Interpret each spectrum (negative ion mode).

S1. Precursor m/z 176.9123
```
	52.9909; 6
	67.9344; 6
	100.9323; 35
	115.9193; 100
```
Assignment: Reads as inorganic or metal-containing ion. This scan alone may not settle the call. Estimated probability 0.78. Observed at 38.6 min. CE 21.5.

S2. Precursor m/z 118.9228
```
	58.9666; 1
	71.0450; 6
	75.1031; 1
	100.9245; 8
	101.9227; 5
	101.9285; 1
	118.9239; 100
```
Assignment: Reads as inorganic or metal-containing ion. Estimated probability 0.80. The spectrum may be mixed. Observed at 38.6 min. CE 21.5.

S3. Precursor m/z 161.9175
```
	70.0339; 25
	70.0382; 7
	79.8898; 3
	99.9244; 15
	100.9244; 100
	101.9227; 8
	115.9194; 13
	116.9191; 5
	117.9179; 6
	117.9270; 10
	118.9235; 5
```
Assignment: Reads as inorganic or metal-containing ion. Estimated probability 0.80. The spectrum may be mixed. Observed at 38.6 min. CE 21.5.

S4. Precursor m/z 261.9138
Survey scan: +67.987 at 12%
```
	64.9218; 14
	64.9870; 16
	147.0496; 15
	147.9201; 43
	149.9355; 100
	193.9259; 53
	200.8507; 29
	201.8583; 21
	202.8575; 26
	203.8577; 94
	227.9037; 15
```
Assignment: Reads as inorganic or metal-containing ion. Estimated probability 0.80. Observed at 38.6 min. CE 21.5.

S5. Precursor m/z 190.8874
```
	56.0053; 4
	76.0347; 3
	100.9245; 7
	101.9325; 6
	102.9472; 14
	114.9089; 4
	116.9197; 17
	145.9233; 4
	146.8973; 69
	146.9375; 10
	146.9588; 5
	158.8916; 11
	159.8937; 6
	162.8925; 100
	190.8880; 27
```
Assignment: Reads as inorganic or metal-containing ion. Estimated probability 0.80. Observed at 38.6 min. CE 21.5.

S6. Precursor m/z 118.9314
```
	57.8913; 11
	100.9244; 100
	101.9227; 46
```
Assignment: Reads as inorganic or metal-containing ion. This scan alone may not settle the call. Estimated probability 0.78. The spectrum may be mixed. Observed at 38.6 min. CE 21.5.

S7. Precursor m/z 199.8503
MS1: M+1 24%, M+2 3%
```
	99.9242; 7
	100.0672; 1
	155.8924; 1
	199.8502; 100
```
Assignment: Reads as inorganic or metal-containing ion. This scan alone may not settle the call. Estimated probability 0.78. Observed at 38.7 min. CE 21.5.

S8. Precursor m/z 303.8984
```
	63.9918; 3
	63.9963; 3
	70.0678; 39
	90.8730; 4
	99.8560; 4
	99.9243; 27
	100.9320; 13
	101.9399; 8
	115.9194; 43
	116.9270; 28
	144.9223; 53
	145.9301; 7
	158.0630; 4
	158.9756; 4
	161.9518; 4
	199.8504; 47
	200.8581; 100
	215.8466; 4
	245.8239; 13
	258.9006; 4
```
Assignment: Reads as inorganic or metal-containing ion. Estimated probability 0.80. Observed at 38.7 min. CE 21.5.

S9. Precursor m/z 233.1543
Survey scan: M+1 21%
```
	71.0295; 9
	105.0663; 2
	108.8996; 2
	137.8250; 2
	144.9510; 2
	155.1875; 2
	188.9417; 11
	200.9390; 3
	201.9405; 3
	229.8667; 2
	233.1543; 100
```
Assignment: Reads as inorganic or metal-containing ion. This scan alone may not settle the call. Estimated probability 0.78. Observed at 38.7 min. CE 21.5.

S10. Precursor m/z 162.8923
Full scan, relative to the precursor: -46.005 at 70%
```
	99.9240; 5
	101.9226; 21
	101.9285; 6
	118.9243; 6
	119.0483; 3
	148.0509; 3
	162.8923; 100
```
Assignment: Reads as inorganic or metal-containing ion. Estimated probability 0.80. Observed at 38.7 min. CE 21.5.

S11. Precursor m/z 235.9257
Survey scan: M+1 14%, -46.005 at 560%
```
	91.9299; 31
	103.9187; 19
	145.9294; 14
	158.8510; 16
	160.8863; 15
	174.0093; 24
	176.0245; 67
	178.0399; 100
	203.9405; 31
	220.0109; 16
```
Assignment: Reads as inorganic or metal-containing ion. This scan alone may not settle the call. Estimated probability 0.78. Observed at 38.7 min. CE 21.5.

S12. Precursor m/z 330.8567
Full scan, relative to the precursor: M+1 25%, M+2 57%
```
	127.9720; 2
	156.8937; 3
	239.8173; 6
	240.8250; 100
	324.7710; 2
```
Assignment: Reads as inorganic or metal-containing ion. This scan alone may not settle the call. Estimated probability 0.78. Observed at 38.7 min. CE 21.5.

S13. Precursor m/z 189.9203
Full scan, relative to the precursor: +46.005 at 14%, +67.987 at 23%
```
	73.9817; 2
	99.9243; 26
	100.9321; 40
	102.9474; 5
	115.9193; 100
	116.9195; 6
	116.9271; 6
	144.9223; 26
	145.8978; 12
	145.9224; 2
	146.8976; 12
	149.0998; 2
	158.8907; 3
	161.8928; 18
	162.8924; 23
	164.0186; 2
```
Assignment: Reads as inorganic or metal-containing ion. Estimated probability 0.80. Observed at 38.7 min. CE 21.5.

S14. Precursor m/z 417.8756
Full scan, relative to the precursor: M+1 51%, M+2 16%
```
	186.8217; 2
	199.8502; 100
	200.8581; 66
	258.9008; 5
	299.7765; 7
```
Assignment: Reads as inorganic or metal-containing ion. Estimated probability 0.80. Observed at 38.7 min. CE 21.5.

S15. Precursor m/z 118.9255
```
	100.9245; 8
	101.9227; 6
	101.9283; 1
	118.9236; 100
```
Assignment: Reads as inorganic or metal-containing ion. Estimated probability 0.80. The spectrum may be mixed. Observed at 38.7 min. CE 21.5.

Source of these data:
Organism or sample type: Solanum lycopersicum
Acquired on: Thermo Q Exactive Plus Orbitrap
Material: roots
Treatment: hypoxia (48 h waterlogging)
Strain: Moneymaker
Extract: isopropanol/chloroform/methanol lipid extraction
Method: C30 reversed phase, negative mode
Sample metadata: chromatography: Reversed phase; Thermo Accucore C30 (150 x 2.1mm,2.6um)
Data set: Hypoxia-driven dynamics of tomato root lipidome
